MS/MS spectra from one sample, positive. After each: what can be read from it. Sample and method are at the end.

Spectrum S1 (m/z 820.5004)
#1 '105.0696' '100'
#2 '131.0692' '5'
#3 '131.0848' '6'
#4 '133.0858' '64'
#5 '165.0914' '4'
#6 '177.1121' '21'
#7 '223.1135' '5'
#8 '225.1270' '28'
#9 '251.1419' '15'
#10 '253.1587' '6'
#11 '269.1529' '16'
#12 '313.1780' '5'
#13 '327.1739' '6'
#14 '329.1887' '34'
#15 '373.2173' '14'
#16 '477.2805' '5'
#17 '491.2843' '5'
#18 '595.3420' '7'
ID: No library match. Formula: undetermined. Low-mass fragments fit 133.0858 C6H13O3+, 131.0848 C10H11+, 105.0696 C8H9+. Often a marker: 133.0858 (polyethylene glycol unit); isomers are possible. Observed at 17.8 min.

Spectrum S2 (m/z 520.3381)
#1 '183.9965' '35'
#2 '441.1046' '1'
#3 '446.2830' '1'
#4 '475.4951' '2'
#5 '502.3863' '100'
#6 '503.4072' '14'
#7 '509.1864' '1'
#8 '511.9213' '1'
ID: The ion is C26H51NO7P+. A better scan would help confirm this. Much of the strong signal is not assigned to this ion. Observed at 17.8 min.

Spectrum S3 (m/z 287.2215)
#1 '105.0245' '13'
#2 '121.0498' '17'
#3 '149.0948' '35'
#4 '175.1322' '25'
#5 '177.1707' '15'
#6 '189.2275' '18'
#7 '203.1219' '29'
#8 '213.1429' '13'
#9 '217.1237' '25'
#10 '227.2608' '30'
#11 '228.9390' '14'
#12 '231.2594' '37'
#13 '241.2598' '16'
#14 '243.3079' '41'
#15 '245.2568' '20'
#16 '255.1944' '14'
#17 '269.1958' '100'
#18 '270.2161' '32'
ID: Ion formula probably C16H31O4+. Much of the strong signal is not assigned to this ion. Observed at 17.9 min.

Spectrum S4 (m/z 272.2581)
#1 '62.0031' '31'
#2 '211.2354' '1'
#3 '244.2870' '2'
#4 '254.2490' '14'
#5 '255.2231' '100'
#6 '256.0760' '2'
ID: Ion formula probably C16H34NO2+. Much of the strong signal is not assigned to this ion. Observed at 18.0 min.

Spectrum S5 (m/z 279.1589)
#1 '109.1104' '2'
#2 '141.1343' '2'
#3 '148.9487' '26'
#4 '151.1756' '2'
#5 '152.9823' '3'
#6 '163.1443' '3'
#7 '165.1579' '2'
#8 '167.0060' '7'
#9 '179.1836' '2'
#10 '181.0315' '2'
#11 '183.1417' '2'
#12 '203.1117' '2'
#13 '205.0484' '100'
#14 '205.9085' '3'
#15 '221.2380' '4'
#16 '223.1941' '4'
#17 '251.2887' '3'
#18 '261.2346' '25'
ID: The ion is C16H23O4+. A better scan would help confirm this. Much of the strong signal is not assigned to this ion. Observed at 18.1 min.

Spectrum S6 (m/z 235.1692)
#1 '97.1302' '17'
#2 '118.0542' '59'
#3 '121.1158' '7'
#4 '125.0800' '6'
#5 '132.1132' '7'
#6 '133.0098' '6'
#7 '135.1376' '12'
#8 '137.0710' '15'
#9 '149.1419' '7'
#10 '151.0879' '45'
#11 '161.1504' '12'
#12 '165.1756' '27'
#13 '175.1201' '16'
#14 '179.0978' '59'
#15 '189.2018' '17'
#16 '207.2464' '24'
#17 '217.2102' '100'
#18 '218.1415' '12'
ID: The ion is C15H23O2+. A better scan would help confirm this. Much of the strong signal is not assigned to this ion. Observed at 18.1 min.

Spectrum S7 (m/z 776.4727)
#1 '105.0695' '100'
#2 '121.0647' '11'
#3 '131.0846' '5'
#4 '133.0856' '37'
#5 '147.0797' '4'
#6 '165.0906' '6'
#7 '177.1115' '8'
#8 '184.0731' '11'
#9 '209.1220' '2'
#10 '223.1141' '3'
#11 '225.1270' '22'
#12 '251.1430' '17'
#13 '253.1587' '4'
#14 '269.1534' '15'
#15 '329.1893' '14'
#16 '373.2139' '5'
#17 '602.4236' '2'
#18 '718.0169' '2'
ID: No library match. Formula: undetermined. Low-mass fragments fit 133.0856 C6H13O3+, 121.0647 C8H9O+, 105.0695 C8H9+. Often a marker: 133.0856 (polyethylene glycol unit); isomers are possible. Observed at 18.1 min.

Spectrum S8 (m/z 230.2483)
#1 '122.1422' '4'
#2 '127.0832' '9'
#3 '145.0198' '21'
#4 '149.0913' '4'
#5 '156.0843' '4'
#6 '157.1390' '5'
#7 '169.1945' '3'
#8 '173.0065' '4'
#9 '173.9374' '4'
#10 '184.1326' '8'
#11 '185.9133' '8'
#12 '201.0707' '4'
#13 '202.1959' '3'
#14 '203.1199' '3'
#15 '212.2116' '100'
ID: The ion is C14H32NO+. A better scan would help confirm this. Observed at 18.2 min.

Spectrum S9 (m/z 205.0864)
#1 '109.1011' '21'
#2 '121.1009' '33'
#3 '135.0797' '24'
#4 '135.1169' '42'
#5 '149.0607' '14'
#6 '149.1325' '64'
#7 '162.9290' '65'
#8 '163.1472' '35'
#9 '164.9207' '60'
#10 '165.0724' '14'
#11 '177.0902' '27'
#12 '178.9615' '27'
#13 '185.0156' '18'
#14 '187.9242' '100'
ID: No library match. Formula: undetermined. Observed at 18.2 min.

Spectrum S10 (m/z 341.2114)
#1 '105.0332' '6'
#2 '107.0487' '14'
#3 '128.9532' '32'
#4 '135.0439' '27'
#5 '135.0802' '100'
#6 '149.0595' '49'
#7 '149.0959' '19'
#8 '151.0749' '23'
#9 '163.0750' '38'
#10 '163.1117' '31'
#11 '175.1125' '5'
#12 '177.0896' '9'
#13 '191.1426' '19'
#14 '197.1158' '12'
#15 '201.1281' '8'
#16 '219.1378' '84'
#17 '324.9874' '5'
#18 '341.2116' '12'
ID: Likely formula C22H28O3 ([M+H]+, ion C22H29O3+). Confidence 0.84. Observed at 18.3 min.
Peak assignments: 105.0332 C7H5O+; 107.0487 C7H7O+; 135.0439 C8H7O2+; 135.0802 C9H11O+; 149.0595 C9H9O2+; 149.0959 C10H13O+; 151.0749 C9H11O2+; 163.0750 C10H11O2+; 163.1117 C11H15O+; 175.1125 C12H15O+; 191.1426 C13H19O+; 201.1281 C14H17O+; 219.1378 C14H19O2+; 341.2116 C22H29O3+ precursor

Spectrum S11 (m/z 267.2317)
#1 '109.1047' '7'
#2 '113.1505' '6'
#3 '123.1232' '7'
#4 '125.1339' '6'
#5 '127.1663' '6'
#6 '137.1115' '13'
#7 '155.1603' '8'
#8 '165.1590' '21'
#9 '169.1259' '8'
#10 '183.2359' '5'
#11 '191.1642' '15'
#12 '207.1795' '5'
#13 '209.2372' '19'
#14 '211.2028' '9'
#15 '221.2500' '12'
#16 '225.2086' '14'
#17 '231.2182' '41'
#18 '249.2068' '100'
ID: Ion formula probably C17H31O2+. Much of the strong signal is not assigned to this ion. Observed at 18.3 min.

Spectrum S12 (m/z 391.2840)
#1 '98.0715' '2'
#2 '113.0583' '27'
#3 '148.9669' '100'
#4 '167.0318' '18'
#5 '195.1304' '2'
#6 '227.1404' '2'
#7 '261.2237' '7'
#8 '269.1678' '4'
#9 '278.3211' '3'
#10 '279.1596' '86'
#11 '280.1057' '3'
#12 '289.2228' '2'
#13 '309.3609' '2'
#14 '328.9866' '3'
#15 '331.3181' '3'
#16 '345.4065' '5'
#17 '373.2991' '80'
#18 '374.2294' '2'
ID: Likely formula C24H38O4 ([M+H]+, ion C24H39O4+). Much of the strong signal is not assigned to this ion. Observed at 18.4 min.

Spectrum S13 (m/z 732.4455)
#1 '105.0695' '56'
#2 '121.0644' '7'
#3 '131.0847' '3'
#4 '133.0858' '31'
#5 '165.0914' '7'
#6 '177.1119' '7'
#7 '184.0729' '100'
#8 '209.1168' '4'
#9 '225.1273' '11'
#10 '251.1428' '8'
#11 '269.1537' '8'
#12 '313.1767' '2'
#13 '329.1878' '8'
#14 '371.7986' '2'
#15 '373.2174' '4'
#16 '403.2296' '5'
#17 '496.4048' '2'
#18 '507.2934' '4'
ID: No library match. Formula: undetermined. Low-mass fragments fit 165.0914 C10H13O2+, 133.0858 C6H13O3+, 121.0644 C8H9O+, 105.0695 C8H9+. Often a marker: 133.0858 (polyethylene glycol unit); isomers are possible. Observed at 18.4 min.

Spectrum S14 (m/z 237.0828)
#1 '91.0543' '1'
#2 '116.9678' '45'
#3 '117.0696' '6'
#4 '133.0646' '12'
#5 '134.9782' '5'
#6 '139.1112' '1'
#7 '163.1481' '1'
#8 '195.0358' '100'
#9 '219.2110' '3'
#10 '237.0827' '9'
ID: Reads as calcium adduct ion (CaC8H21O3S+). Confidence 0.93. Observed at 18.4 min.

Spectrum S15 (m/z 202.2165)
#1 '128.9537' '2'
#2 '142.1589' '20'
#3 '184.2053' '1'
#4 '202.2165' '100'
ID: Likely formula C12H27NO ([M+H]+, ion C12H28NO+). Confidence 0.87. Observed at 18.4 min.
Peak assignments: 142.1589 C9H20N+ loss of C3H8O; 184.2053 C12H26N+ loss of H2O; 202.2165 C12H28NO+ precursor

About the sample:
Source: Homo sapiens
Instrument: LTQ Orbitrap Velos
Sample: time: 36 h; material: primary lung fibroblasts; treatment: icMERS-CoV infection; method: lipidomics LC-MS/MS, positive mode, HSS T3, LTQ Orbitrap Velos
Data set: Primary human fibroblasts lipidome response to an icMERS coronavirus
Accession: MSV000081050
